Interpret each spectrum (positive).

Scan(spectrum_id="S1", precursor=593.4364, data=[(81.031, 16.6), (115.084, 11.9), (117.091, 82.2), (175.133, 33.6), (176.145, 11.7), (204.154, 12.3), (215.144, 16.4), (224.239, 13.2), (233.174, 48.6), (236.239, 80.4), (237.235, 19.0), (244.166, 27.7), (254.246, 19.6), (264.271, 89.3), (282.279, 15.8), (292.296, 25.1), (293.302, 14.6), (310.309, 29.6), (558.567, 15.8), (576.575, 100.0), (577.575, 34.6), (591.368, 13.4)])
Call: Tentative composition C30H61N2O9+. A better scan would help confirm this. Observed at 560 s.

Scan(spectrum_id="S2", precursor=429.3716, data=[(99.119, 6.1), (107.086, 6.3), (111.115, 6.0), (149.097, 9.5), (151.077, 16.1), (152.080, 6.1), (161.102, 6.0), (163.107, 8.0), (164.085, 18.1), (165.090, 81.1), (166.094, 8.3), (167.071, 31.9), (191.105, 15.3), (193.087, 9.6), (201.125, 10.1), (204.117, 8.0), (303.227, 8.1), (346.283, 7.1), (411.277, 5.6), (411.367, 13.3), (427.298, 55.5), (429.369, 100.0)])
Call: The ion is C29H49O2+. Observed at 555 s.

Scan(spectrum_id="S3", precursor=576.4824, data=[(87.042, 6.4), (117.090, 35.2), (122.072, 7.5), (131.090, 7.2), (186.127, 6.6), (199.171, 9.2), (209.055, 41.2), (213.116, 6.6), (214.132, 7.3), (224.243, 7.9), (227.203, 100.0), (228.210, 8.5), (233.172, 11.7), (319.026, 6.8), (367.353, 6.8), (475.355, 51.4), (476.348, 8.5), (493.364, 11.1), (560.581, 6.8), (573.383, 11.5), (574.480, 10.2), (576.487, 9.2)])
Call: Tentative composition C32H66NO7+. A better scan would help confirm this. Observed at 554 s.

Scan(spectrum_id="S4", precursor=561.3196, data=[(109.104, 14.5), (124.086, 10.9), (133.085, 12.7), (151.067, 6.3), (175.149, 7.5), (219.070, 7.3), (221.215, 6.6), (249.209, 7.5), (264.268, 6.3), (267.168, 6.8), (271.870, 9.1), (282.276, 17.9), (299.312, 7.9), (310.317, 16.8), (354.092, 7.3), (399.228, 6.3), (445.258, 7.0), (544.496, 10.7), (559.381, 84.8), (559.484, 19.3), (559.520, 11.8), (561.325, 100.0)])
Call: Formula: undetermined. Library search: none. Observed at 573 s.

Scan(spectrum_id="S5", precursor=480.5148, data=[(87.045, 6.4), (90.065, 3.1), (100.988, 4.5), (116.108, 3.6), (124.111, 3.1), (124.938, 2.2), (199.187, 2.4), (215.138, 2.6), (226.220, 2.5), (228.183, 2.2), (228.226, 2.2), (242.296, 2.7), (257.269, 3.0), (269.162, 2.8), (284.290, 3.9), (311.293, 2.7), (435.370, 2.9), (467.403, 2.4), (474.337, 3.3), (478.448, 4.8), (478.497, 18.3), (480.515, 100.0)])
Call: Tentative composition C32H66NO+. Observed at 562 s.

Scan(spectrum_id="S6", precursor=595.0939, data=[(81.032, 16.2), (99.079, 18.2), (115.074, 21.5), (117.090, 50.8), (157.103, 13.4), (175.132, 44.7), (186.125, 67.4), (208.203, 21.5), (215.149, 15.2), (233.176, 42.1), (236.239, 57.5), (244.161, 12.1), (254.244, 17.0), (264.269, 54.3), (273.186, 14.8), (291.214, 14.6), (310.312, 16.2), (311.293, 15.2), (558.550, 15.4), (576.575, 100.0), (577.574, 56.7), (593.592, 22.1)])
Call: Formula: undetermined. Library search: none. Observed at 561 s.

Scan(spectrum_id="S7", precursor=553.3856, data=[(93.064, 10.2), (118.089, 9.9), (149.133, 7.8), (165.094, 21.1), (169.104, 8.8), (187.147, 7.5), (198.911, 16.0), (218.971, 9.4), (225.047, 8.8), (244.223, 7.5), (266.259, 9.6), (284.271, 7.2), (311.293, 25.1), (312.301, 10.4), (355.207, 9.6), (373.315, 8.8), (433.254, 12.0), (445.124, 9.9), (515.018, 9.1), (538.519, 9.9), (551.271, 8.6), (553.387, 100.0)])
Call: Tentative composition C33H54NaO5+. Another ion of the same compound would help confirm this. Observed at 555 s.

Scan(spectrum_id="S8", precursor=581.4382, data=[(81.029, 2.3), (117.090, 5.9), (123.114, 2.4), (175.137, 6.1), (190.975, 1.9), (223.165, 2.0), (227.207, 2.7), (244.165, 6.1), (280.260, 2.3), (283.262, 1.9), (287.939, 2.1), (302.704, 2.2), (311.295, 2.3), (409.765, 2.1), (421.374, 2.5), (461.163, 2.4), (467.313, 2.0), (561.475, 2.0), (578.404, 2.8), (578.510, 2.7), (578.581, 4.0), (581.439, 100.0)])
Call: Tentative composition C32H62NaO7+. A better scan would help confirm this. Observed at 553 s.

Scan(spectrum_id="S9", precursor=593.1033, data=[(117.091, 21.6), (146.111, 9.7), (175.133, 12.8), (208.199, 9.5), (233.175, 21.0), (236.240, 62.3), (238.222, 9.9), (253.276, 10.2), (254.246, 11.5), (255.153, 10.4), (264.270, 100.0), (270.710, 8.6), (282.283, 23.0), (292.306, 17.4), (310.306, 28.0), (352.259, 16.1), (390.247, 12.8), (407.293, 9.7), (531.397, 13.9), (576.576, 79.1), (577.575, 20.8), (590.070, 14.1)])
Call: Formula: undetermined. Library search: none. Observed at 559 s.

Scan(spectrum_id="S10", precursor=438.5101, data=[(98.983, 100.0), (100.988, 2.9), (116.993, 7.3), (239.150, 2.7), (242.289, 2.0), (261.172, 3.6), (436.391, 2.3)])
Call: Likely inorganic or metal-containing ion. (p = 0.80). Observed at 556 s.

Scan(spectrum_id="S11", precursor=530.3963, data=[(121.062, 2.2), (135.080, 2.0), (149.098, 6.0), (153.091, 2.9), (164.084, 19.6, "C10H12O2+•"), (165.091, 55.9, "C10H13O2+"), (166.095, 8.3), (187.108, 2.7), (205.120, 3.1), (265.065, 2.2), (265.109, 17.0), (266.114, 2.8), (430.380, 100.0), (431.385, 27.9), (432.389, 6.1), (528.500, 2.5)])
Call: Tentative composition C34H53NNaO2+. Another ion of the same compound would help confirm this. (p = 0.50). Observed at 552 s.

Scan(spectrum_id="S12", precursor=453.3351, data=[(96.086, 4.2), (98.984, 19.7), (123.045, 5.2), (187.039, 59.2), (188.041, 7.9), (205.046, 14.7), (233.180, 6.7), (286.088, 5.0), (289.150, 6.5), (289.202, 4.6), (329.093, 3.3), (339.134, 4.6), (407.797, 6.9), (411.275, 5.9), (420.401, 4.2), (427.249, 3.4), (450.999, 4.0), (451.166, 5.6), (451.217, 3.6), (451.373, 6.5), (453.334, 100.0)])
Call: The ion is C30H45O3+. A better scan would help confirm this. Observed at 551 s.

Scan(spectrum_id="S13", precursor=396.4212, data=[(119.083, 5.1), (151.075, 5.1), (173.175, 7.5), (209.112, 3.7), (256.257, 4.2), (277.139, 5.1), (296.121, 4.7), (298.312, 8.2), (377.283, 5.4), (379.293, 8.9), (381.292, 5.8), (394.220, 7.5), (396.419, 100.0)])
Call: Tentative composition C26H54NO+. A better scan would help confirm this. Observed at 564 s.

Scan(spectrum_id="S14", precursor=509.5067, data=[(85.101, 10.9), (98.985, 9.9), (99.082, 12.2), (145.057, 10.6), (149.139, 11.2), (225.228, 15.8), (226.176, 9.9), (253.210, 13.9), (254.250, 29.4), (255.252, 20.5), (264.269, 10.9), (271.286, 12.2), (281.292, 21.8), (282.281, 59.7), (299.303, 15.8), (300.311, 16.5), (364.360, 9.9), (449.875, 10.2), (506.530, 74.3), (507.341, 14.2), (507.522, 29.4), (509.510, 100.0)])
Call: Small ions: 149.139 C5H17N4O+, 85.101 C6H13+. Formula: undetermined. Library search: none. Observed at 581 s.

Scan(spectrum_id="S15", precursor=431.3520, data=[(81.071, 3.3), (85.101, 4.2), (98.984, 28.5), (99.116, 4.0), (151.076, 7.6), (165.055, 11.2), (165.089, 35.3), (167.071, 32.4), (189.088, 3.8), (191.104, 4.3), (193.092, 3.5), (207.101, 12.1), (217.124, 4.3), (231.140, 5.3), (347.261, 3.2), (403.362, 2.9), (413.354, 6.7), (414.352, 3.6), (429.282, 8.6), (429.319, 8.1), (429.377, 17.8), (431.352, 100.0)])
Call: Tentative composition C28H47O3+. A better scan would help confirm this. Observed at 552 s.

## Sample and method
Source: Homo sapiens
MS platform: maXis
Study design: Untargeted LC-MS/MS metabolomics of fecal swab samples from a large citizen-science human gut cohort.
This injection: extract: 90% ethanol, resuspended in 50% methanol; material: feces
Study: AmericanGut3K dataset
